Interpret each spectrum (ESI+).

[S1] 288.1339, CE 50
Strong, >30%:
70.065 [C4H8N+] / 175.119
Medium, 5-30%:
60.056 / 86.096 [C5H12N+] / 112.087 [C5H10N3+ (C10H8O3 lost)] / 116.070 [C5H10NO2+ (C10H8N2O lost)] / 158.092 [C6H12N3O2+ (C9H6O lost)] / 271.176
Weak, <5%:
98.060 / 229.155
Best ion formula, uncertain: C15H18N3O3+. This spectrum alone may not be enough to confirm it. The spectrum may be mixed. RT 10.8 min.

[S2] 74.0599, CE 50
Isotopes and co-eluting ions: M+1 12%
Strong, >30%:
56.049 [C3H6N+ (H2O lost)] / 57.033 [C3H5O+ (NH3 lost)] / 74.060 [C3H8NO+ (precursor)]
Weak, <5%:
42.829 / 55.413 / 59.987
C3H8NO+; most likely C3H7NO as [M+H]+. No structure assigned. RT 10.8 min.
Chance of each structure for C3H7NO [M+H]+: Aminoacetone, CC(=O)CN, p=37%; Propanamide, CCC(N)=O, p=8%; none of these, p=55%

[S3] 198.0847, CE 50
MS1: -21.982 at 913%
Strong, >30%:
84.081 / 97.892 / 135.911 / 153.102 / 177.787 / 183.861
Ion formula C6H13N3NaO3+; adduct and structure open. This ion alone may not settle the call. Much of the strong signal is not assigned to this ion. RT 10.8 min.

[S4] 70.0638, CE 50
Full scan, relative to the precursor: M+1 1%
Strong, >30%:
70.065 [C4H8N+ (precursor)]
Weak, <5%:
41.039 [C3H5+ (CH3N lost)] / 43.054 [C3H7+ (HCN lost)] / 68.049
Best ion formula, uncertain: C4H8N+. RT 10.8 min.

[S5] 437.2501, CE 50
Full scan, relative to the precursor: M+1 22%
Strong, >30%:
70.065 [C4H8N+] / 72.081 [C4H10N+] / 136.076 [C8H10NO+] / 175.119 [C6H15N4O2+] / 437.250 [C20H33N6O5+ (precursor)]
Medium, 5-30%:
60.056 / 112.087 [C5H10N3+] / 116.070 [C5H10NO2+] / 211.155 [C10H19N4O+] / 235.144 [C13H19N2O2+]
[M+H]+ of C20H32N6O5; a weak lead is Tyr-Val-Arg, CC(C)C(NC(=O)C(N)Cc1ccc(O)cc1)C(=O)NC(CCCN=C(N)N)C(=O)O or something close to it. RT 10.8 min.
Chance of each structure for C20H32N6O5 [M+H]+: Tyr-Val-Arg, CC(C)C(NC(=O)C(N)Cc1ccc(O)cc1)C(=O)NC(CCCN=C(N)N)C(=O)O, p=24%; none of these, p=76%

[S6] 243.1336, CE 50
Strong, >30%:
84.081 [C5H10N+ (C6H9NO4 lost)]
Medium, 5-30%:
98.096 [C6H12N+ (C5H7NO4 lost)]
Weak, <5%:
56.049 / 67.054 / 70.065 / 85.065 / 86.096 [C5H12N+ (C6H7NO4 lost)] / 98.060
C11H19N2O4+; most likely C11H18N2O4 as [M+H]+. No structure assigned. The spectrum may be mixed. RT 10.7 min.
Chance of each structure for C11H18N2O4 [M+H]+: 2-amino-6-[(2S)-2-aminopent-4-ynoyl]oxyhexanoic acid, C#CCC(N)C(=O)OCCCCC(N)C(=O)O, p=5%; C#CCOC(=O)N(C)CCCCC(N)C(=O)O (in silico), p=4%; 2-amino-6-(but-3-ynoxycarbonylamino)hexanoic acid, C#CCCOC(=O)NCCCCC(N)C(=O)O, p=4%; C#CCOCC(=O)NCCCCC(N)C(=O)O (in silico), p=3%; none of these, p=84%

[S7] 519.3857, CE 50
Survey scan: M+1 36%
Strong, >30%:
70.065 [C4H8N+] / 84.081 [C5H10N+] / 129.102 [C6H13N2O+]
Medium, 5-30%:
86.863 / 137.083 [C6H9N4+] / 450.802 / 515.939
[2M+H]+ of C12H25N3O3; probably H-Lys-Leu-OH, CC(C)CC(NC(=O)C(N)CCCCN)C(=O)O or a near isomer. This ion alone may not settle the call. RT 10.7 min.

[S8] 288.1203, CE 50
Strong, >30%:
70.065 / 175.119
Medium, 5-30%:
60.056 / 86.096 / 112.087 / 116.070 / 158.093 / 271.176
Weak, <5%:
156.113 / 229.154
[M+H]+ of C11H18N4O3S; a weak lead is methionylhistidine, CSCCC(N)C(=O)NC(Cc1cnc[nH]1)C(=O)O or something close to it. Class: Carboxylic acids and derivatives. What was isolated is the M+1 isotope of that ion. The spectrum may be mixed. RT 10.8 min.

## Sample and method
Species: Escherichia coli
Acquired on: Thermo Orbitrap Exploris 240
Material: culture supernatant
Treatment: untreated growth control
Strain: clinical isolate
Time: 2 h
This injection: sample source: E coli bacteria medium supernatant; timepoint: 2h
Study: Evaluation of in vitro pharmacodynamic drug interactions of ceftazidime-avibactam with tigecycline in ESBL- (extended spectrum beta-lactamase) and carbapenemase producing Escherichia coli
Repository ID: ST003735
